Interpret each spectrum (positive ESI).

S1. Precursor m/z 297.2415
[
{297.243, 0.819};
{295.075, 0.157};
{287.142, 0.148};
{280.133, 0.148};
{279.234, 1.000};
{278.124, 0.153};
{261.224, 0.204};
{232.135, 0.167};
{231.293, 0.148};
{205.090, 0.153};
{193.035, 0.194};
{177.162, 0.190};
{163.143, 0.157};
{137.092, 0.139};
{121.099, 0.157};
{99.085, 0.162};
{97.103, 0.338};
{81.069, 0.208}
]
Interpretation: Composition C18H33O3+; not identified further. tR 4.5 min.

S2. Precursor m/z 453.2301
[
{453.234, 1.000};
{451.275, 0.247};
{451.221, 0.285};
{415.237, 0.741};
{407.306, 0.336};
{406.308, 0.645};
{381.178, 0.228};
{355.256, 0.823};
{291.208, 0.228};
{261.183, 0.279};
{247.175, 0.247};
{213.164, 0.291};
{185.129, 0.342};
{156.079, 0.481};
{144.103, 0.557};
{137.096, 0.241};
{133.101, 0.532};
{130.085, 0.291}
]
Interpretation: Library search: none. No confident formula. Neutral losses: H3PO4 to 355.256. tR 4.3 min.

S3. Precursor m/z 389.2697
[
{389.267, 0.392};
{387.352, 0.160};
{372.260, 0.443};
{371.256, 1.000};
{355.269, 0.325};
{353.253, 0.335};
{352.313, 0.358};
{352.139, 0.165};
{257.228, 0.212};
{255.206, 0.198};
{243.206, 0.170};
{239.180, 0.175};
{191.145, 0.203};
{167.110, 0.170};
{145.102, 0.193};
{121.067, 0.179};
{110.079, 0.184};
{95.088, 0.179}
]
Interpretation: Composition C24H37O4+; not identified further. Some main peaks are unassigned, so the spectrum may be mixed. tR 5.2 min.

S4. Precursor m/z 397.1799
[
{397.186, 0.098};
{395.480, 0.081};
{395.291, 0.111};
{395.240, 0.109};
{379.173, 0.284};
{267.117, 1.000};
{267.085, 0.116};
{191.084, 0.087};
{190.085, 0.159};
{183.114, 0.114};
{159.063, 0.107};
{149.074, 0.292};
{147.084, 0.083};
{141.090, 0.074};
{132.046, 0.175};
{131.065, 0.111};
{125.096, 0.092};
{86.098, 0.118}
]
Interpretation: C19H29N2O5S+; most likely C19H28N2O5S as [M+H]+. No structure assigned. A better scan would help confirm this. tR 3.7 min.
Chance of each structure for C19H28N2O5S [M+H]+: CC(C)(CO)C(O)C(=O)NCCC(=O)NCCSC(=O)Cc1ccccc1 (in silico): 0.17; other: 0.83
Peak assignments: 125.096 C8H13O+; 131.065 C5H11N2S+; 141.090 C8H13O2+; 147.084 C7H15OS+; 149.074 C5H13N2OS+; 183.114 C9H15N2O2+; 190.085 C11H12NO2+; 191.084 C7H15N2O2S+; 267.085 C17H15OS+ (loss of C2H14N2O4); 267.117 C13H19N2O2S+ (loss of C6H10O3)

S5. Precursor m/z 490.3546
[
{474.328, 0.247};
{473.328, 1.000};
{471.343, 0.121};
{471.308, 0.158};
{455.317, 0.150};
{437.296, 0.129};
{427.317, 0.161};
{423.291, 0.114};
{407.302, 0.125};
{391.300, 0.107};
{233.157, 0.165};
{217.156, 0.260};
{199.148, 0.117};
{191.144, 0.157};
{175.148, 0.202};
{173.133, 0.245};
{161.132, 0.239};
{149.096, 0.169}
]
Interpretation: Ion formula probably C29H48NO5+. tR 5.2 min.
Peak assignments: 149.096 C10H13O+; 161.132 C12H17+; 173.133 C13H17+; 175.148 C13H19+; 191.144 C13H19O+; 199.148 C15H19+; 391.300 C28H39O+ (loss of CH9NO4); 423.291 C28H39O3+ (loss of CH9NO2); 455.317 C29H43O4+ (loss of H2O + NH3); 473.328 C29H45O5+ (loss of NH3)

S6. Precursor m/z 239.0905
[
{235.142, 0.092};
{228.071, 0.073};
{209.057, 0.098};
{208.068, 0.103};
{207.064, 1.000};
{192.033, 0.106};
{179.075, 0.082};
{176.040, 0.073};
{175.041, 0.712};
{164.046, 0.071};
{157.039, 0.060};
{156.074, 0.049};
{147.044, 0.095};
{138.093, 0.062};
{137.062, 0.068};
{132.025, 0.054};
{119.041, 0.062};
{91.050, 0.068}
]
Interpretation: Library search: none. No confident formula. Neutral losses: CH4O to 207.064. tR 3.8 min.

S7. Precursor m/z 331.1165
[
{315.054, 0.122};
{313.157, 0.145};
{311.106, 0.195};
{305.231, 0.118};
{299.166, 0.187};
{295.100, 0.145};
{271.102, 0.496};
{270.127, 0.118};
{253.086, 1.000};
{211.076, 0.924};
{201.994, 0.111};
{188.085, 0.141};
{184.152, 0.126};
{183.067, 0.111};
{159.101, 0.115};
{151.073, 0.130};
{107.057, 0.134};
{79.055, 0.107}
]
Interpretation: Ion formula probably C18H19O6+. tR 3.7 min.

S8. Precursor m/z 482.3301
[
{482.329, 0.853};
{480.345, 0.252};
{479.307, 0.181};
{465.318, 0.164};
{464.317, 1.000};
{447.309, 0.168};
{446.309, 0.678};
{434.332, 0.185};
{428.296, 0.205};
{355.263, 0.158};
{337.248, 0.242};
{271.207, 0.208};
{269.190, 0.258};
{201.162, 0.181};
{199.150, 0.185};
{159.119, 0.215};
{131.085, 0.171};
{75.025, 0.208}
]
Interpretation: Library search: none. No confident formula. Neutral losses: 2 H2O to 446.309, 3 H2O to 428.296. Small ions: 131.085 C10H11+. tR 5.0 min.

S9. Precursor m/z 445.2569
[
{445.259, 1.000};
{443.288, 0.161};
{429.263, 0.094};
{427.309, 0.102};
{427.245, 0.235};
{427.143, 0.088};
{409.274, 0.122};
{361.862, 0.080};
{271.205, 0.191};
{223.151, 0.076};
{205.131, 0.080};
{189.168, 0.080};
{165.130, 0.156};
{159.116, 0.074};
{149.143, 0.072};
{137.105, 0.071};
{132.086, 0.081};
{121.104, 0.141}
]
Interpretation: Composition C24H38NaO6+; not identified further. This ion alone may not settle the call. tR 5.1 min.

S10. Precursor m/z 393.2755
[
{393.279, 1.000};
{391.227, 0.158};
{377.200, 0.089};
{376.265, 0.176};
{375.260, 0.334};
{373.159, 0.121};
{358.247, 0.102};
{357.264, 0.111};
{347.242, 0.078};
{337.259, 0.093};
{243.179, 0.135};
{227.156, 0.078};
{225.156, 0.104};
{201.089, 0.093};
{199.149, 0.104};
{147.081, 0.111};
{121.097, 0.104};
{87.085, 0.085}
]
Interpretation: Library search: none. No confident formula. Small ions: 121.097 C4H13N2O2+. tR 4.2 min.

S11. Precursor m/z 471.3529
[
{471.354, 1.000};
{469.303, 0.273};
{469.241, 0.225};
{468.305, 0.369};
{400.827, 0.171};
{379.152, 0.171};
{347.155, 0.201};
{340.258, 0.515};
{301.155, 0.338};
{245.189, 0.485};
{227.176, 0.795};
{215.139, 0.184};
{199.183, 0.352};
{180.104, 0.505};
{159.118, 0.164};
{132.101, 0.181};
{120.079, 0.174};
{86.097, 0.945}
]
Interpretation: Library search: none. No confident formula. Small ions: 159.118 C12H15+, 86.097 C5H12N+. Possible markers: 86.097 (leucine or isoleucine immonium). tR 3.5 min.

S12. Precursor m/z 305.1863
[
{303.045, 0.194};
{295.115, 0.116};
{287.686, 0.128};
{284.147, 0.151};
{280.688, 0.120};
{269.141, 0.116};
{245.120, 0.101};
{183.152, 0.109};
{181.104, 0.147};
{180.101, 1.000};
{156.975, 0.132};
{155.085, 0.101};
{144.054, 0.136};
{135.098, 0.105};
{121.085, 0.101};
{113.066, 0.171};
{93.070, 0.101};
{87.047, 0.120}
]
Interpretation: Ion formula probably C17H25N2O3+. tR 3.8 min.

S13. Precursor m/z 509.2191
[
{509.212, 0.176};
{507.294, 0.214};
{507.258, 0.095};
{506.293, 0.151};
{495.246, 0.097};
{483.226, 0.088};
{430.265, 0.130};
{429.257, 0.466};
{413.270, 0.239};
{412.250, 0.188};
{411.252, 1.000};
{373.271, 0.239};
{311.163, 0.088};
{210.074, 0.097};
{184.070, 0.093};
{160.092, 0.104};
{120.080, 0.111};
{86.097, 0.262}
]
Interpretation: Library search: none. No confident formula. Small ions: 86.097 C5H12N+. tR 4.3 min.

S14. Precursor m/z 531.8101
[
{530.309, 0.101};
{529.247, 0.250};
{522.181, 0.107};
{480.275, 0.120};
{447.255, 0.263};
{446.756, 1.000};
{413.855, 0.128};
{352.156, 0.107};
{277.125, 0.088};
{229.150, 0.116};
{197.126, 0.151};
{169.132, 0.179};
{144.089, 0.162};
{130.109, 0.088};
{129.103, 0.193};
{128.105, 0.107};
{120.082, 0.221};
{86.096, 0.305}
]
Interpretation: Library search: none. No confident formula. Small ions: 129.103 C6H13N2O+, 120.082 C8H10N+, 86.096 C5H12N+. Possible markers: 120.082 (phenylalanine immonium), 86.096 (leucine or isoleucine immonium). tR 3.5 min.

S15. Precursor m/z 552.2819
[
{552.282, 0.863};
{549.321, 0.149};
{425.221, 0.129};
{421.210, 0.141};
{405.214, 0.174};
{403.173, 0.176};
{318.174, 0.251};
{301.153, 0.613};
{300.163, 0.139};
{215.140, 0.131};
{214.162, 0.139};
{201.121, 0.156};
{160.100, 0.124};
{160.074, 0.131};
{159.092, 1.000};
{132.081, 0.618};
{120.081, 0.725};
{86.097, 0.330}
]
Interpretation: Ion formula probably C29H38N5O6+. tR 3.5 min.
Peak assignments: 86.097 C5H12N+; 120.081 C8H10N+; 132.081 C9H10N+; 159.092 C10H11N2+; 215.140 C10H19N2O3+; 318.174 C19H20N5+; 405.214 C20H29N4O5+ (loss of C9H9NO); 552.282 C29H38N5O6+ (precursor)

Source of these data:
Species: Mus musculus
MS platform: Bruker impact HD (Q-TOF)
Preparation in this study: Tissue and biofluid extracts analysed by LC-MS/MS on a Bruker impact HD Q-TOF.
This injection: treatment: poly(I:C) (maternal immune stimulation); time: embryonic day 17.5
Data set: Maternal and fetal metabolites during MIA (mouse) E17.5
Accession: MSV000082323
